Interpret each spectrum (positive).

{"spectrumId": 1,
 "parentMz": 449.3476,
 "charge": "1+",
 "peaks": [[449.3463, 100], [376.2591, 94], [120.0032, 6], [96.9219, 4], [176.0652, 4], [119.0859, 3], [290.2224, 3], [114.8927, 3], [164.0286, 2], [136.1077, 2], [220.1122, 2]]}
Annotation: No annotation. tR 1.0 min. CE 25.

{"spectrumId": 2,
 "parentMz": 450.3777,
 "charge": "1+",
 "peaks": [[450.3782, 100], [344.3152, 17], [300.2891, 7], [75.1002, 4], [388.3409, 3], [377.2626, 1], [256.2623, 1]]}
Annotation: Formula candidates: C24H52NO6+ (score 0.48, explains 55%). tR 1.1 min. CE 25.

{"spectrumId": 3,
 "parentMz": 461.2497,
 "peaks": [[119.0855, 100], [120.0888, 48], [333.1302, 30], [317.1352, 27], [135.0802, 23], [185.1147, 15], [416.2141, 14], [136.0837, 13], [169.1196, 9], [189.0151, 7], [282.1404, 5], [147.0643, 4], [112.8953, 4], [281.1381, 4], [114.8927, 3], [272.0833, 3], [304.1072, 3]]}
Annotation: Tentative composition C24H38NaO7+. This ion alone may not settle the call. The spectrum may be mixed. tR 1.0 min. CE 25.
Peaks:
m/z 119.0855 C9H11+
m/z 135.0802 C9H11O+
m/z 147.0643 C6H11O4+
m/z 169.1196 C8H18NaO2+
m/z 185.1147 C8H18NaO3+
m/z 189.0151 C8H6NaO4+
m/z 281.1381 C15H21O5+
m/z 317.1352 C16H22NaO5+
m/z 333.1302 C16H22NaO6+

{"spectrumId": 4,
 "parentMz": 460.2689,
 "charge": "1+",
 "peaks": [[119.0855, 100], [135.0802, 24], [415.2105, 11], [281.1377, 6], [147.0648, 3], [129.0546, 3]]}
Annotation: Formula candidates: C26H38NO6+ (score 0.86, explains 96%). If C26H38NO6+: main product ions: 415.2105 C24H31O6+, 281.1377 C15H21O5+, 135.0802 C9H11O+, 119.0855 C9H11+. tR 1.0 min. CE 25.

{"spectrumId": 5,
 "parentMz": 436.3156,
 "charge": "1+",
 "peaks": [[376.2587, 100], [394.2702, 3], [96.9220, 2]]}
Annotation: Tentative composition C24H42N3O4+. This scan alone may not settle the call. tR 1.0 min. CE 25.
Peaks:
m/z 376.2587 C21H34N3O3+ (loss of C3H8O)

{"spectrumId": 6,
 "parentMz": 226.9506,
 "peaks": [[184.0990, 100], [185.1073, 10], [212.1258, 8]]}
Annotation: Likely salt cluster ion: C3HO4F3Na3+. This scan alone may not settle the call. The spectrum may be mixed. tR 1.0 min. CE 25.

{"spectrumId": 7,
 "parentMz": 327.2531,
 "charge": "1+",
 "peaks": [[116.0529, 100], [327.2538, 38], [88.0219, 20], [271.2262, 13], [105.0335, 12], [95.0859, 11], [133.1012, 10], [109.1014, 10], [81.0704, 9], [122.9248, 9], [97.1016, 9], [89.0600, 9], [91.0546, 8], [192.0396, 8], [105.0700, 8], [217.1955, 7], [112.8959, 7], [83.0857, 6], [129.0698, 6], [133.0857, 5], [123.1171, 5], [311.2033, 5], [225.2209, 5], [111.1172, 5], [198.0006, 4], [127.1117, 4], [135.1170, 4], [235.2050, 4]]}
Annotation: By mass alone: 133.0857 C6H13O3+, 123.1171 C9H15+, 109.1014 C8H13+, 105.0700 C8H9+, 97.1016 C7H13+, 95.0859 C7H11+, 91.0546 C7H7+, 89.0600 C4H9O2+, 83.0857 C6H11+, 81.0704 C6H9+. tR 1.0 min. CE 25.

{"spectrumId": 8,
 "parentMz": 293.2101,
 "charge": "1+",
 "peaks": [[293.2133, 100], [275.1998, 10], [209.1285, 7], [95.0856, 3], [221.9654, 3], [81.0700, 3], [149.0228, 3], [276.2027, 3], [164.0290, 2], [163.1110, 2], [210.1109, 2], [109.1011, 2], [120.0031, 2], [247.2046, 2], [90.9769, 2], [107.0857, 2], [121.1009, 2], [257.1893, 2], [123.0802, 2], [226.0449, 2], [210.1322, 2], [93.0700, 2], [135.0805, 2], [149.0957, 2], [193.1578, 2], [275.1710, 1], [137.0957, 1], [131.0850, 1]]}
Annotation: Neutral losses: H2O to 275.1998, 2 H2O to 257.1893, CH2O2 to 247.2046. By mass alone: 135.0805 C9H11O+, 123.0802 C8H11O+, 121.1009 C9H13+, 109.1011 C8H13+, 107.0857 C8H11+, 95.0856 C7H11+, 93.0700 C7H9+, 81.0700 C6H9+. tR 1.0 min. CE 25.

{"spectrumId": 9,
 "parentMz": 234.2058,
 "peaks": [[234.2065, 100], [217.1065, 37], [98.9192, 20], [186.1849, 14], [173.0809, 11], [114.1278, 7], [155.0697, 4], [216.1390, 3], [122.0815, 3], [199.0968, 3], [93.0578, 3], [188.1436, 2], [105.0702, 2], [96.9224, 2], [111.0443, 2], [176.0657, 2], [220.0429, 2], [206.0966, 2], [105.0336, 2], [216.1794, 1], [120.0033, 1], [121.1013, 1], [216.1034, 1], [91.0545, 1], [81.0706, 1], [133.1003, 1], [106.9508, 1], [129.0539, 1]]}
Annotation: Tentative composition C12H28NO3+. The call may need more than this one scan. tR 1.0 min. CE 25.

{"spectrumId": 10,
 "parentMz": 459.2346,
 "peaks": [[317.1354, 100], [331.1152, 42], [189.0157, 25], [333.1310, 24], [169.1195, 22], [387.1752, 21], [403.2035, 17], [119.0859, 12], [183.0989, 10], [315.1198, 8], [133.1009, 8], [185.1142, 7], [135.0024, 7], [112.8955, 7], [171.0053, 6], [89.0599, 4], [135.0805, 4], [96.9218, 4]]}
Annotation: By mass alone: 133.1009 C10H13+, 119.0859 C9H11+. Formula candidates: C24H36NaO7+ (score 0.47, explains 73%). The spectrum may be mixed. tR 1.0 min. CE 25.

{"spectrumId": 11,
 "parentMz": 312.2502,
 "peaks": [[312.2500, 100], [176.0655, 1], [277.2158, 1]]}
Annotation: The ion is C16H35NNaO3+. This ion alone may not settle the call. tR 1.0 min. CE 25.

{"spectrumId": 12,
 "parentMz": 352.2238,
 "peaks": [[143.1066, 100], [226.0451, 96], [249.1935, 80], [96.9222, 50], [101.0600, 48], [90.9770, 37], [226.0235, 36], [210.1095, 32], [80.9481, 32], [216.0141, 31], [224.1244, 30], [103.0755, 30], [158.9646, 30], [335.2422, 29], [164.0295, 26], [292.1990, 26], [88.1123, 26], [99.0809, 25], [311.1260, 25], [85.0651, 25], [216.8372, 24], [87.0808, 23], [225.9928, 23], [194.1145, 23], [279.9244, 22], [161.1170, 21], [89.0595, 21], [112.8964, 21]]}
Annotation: By mass alone: 161.1170 C8H17O3+, 143.1066 C8H15O2+, 103.0755 C5H11O2+, 101.0600 C5H9O2+, 99.0809 C6H11O+, 89.0595 C4H9O2+, 88.1123 C5H14N+, 87.0808 C5H11O+, 85.0651 C5H9O+. tR 1.0 min. CE 25.

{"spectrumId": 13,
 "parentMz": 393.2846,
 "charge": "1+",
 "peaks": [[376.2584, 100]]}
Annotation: The ion is C21H37N4O3+. This ion alone may not settle the call. tR 1.0 min. CE 25.

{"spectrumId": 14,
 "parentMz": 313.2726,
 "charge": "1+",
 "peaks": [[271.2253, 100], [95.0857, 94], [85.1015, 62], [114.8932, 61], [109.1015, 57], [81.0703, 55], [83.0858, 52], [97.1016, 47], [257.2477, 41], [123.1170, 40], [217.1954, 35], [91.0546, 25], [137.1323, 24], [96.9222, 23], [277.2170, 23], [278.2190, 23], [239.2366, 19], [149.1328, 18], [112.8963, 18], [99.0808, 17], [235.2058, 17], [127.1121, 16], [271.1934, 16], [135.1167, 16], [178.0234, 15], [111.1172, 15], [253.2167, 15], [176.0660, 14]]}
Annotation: The ion is C19H37O3+. tR 1.0 min. CE 25.
Peaks:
m/z 81.0703 C6H9+
m/z 83.0858 C6H11+
m/z 85.1015 C6H13+
m/z 91.0546 C7H7+
m/z 95.0857 C7H11+
m/z 97.1016 C7H13+
m/z 99.0808 C6H11O+
m/z 109.1015 C8H13+
m/z 111.1172 C8H15+
m/z 123.1170 C9H15+
m/z 127.1121 C8H15O+
m/z 135.1167 C10H15+
m/z 137.1323 C10H17+
m/z 149.1328 C11H17+
m/z 217.1954 C16H25+ (loss of C3H12O3)
m/z 235.2058 C16H27O+ (loss of C3H10O2)
m/z 239.2366 C16H31O+ (loss of C3H6O2)
m/z 253.2167 C16H29O2+ (loss of C3H8O)
m/z 257.2477 C16H33O2+ (loss of C3H4O)

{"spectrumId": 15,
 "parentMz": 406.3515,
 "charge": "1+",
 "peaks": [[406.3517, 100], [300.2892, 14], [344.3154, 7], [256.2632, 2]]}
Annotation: Tentatively CCCCCCCCCCCCN(CCOCCO)CCOCCOCCO or a related isomer (C22H47NO5, [M+H]+). Class: Organonitrogen compounds. tR 1.0 min. CE 25.
Peaks:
m/z 256.2632 C16H34NO+
m/z 300.2892 C18H38NO2+
m/z 344.3154 C20H42NO3+ (loss of C2H6O2)
m/z 406.3517 precursor
Chance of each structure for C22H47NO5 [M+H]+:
0.67 CCCCCCCCCCCCN(CCOCCO)CCOCCOCCO
0.33 other

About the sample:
Sample origin: Homo sapiens
Instrument: ABI Sciex 6600 TripleTOF
Study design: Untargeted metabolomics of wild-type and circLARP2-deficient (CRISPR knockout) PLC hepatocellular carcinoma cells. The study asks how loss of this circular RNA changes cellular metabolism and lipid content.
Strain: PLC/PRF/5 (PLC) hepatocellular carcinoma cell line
Genotype: wild type
Material: Cultured cells
Sample: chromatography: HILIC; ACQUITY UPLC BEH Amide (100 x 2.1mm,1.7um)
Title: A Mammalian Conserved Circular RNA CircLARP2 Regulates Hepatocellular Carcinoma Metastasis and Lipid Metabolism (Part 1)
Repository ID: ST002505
